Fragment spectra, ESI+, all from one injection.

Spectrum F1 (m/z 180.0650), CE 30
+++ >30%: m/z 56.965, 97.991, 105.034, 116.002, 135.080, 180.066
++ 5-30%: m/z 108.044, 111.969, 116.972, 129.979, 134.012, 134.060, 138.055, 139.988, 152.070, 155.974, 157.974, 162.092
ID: Likely formula C9H9NO3 ([M+H]+, ion C9H10NO3+). The spectrum may be mixed. Elutes at 476 s.

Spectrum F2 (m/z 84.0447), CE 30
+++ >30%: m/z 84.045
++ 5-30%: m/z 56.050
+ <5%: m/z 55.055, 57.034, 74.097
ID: Precursor loses CO to 56.050. By mass alone: 56.050 C3H6N+. Tentative formulas, best first: C4H6NO+ (score 0.24, explains 67%). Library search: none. Elutes at 476 s.

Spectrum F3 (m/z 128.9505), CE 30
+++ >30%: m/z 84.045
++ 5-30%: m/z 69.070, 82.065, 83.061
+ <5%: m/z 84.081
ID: Formula: undetermined. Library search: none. The spectrum may be mixed. Elutes at 477 s.

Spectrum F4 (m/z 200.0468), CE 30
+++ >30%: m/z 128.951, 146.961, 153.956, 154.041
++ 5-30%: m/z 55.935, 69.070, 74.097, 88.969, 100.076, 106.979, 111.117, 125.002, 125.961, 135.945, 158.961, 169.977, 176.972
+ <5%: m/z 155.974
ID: Likely formula C9H10ClNO2 ([M+H]+, ion C9H11ClNO2+). Much of the strong signal is not assigned to this ion. The spectrum may be mixed. Elutes at 477 s.

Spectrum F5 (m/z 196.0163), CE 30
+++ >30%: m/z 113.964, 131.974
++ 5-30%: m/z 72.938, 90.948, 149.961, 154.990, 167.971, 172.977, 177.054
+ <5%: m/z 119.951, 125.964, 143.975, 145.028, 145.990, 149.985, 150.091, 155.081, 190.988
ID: Reads as inorganic or metal-containing ion. Elutes at 477 s.

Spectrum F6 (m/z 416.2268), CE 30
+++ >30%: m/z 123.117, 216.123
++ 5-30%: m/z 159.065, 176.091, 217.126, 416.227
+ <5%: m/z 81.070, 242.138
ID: Likely formula C20H33NO8 ([M+H]+, ion C20H34NO8+). Elutes at 477 s.
Possible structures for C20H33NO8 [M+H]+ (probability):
  COC(=O)CCC(=O)OCCN1C(C)(C)CC(OC(=O)CCC(=O)O)CC1(C)C (in silico): 13%
  other: 87%
Annotated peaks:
  m/z 416.227 C20H34NO8+ (precursor)
  m/z 216.123 C10H18NO4+
  m/z 176.091 C7H14NO4+
  m/z 159.065 C7H11O4+
  m/z 123.117 C9H15+
  m/z 81.070 C6H9+

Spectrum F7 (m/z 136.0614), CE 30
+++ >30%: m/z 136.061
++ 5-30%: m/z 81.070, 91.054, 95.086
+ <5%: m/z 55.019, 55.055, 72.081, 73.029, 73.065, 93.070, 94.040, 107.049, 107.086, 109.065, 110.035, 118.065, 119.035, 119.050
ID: Best ion formula, uncertain: C5H6N5+. The spectrum may be mixed. Elutes at 477 s.

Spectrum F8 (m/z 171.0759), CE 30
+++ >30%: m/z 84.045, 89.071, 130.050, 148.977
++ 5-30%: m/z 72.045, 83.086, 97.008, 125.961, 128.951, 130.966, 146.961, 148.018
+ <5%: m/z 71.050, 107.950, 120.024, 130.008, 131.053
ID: Tentatively Aceglutamide, CC(=O)NC(CCC(N)=O)C(=O)O (C7H12N2O4, [M+H-H2O]+). The spectrum may be mixed. Elutes at 477 s.
Possible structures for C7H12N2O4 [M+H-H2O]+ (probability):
  Aceglutamide, CC(=O)NC(CCC(N)=O)C(=O)O: 55%
  other: 45%
Annotated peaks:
  m/z 130.050 C5H8NO3+ (C2H3N lost)
  m/z 89.071 C3H9N2O+ (C4H2O2 lost)
  m/z 84.045 C4H6NO+ (C3H5NO2 lost)
  m/z 83.086 C6H11+ (CN2O3 lost)
  m/z 72.045 C3H6NO+ (C4H5NO2 lost)
  m/z 71.050 C4H7O+ (C3H4N2O2 lost)

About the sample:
Organism: Mus musculus
Mass spectrometer: Thermo Q Exactive Orbitrap
Study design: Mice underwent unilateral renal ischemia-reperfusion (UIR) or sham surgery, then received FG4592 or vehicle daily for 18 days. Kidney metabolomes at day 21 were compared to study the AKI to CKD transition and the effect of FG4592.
Treatment: unilateral ischemia-reperfusion (UIR)
Method: positive mode
Material: kidney
Time: day 21 after surgery
Strain: C57BL/6
Data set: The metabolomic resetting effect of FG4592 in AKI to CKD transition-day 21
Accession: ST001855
